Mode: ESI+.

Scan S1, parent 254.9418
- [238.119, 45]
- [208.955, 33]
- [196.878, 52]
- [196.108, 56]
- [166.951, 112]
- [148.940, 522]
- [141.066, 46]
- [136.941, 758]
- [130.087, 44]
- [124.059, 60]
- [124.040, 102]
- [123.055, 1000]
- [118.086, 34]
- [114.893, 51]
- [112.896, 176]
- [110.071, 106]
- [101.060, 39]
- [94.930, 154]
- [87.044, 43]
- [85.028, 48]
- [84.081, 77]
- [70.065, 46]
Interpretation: No formula scored well. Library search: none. RT 0.2 min.

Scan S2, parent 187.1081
- [187.108, 210] [C8H15N2O3+ precursor]
- [170.118, 83]
- [170.081, 101] [C8H12NO3+ (loss of NH3)]
- [142.123, 116]
- [142.086, 201] [C7H12NO2+ (loss of CH3NO)]
- [142.069, 313]
- [142.050, 180] [C6H8NO3+ (loss of C2H7N)]
- [130.087, 499] [C6H12NO2+ (loss of C2H3NO)]
- [128.107, 216] [C7H14NO+ (loss of CHNO2)]
- [128.071, 277] [C6H10NO2+ (loss of C2H5NO)]
- [118.086, 133] [C5H12NO2+ (loss of C3H3NO)]
- [116.071, 1000] [C5H10NO2+ (loss of C3H5NO)]
- [115.050, 68] [C4H7N2O2+ (loss of C4H8O)]
- [114.055, 131] [C5H8NO2+ (loss of C3H7NO)]
- [112.076, 138] [C6H10NO+ (loss of C2H5NO2)]
- [102.091, 95] [C5H12NO+ (loss of C3H3NO2)]
- [100.076, 111] [C5H10NO+ (loss of C3H5NO2)]
- [86.096, 135] [C5H12N+]
- [84.081, 261] [C5H10N+]
- [84.044, 111] [C4H6NO+]
- [72.081, 235] [C4H10N+]
- [70.065, 259] [C4H8N+]
Interpretation: C8H15N2O3+; most likely C8H14N2O3 as [M+H]+. No structure assigned. (p = 0.80). RT 0.3 min.
Ranked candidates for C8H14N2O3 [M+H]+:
  0.30 Alanyl-proline, CC(N)C(=O)N1CCCC1C(=O)O
  0.03 1-[2-(methylamino)acetyl]pyrrolidine-2-carboxylic acid, CNCC(=O)N1CCCC1C(=O)O
  0.67 not listed

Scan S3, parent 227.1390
- [227.139, 967] [C11H19N2O3+ precursor]
- [210.124, 140]
- [210.113, 320] [C11H16NO3+ (loss of NH3)]
- [210.077, 129]
- [209.129, 676] [C11H17N2O2+ (loss of H2O)]
- [209.092, 375]
- [208.133, 97]
- [192.113, 96]
- [192.102, 144] [C11H14NO2+ (loss of H2O + NH3)]
- [191.118, 235] [C11H15N2O+ (loss of 2 H2O)]
- [181.097, 277] [C9H13N2O2+ (loss of C2H6O)]
- [170.118, 112] [C9H16NO2+ (loss of C2H3NO)]
- [167.070, 277] [C9H11O3+ (loss of C2H8N2)]
- [164.107, 93] [C10H14NO+ (loss of CH5NO2)]
- [126.055, 116] [C6H8NO2+]
- [116.071, 339] [C5H10NO2+]
- [112.087, 157]
- [110.060, 101] [C6H8NO+]
- [101.060, 158] [C5H9O2+]
- [87.044, 108] [C4H7O2+]
- [84.045, 239] [C4H6NO+]
- [70.065, 1000] [C4H8N+]
Interpretation: C11H19N2O3+; most likely C11H18N2O3 as [M+H]+. No structure assigned. (p = 0.84). RT 0.5 min.

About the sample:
Species: Homo sapiens
Mass spectrometer: Q Exactive
Study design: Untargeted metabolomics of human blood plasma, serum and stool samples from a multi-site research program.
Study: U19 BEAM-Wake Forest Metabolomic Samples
Tags: Serum, Plasma, Fecal
Repository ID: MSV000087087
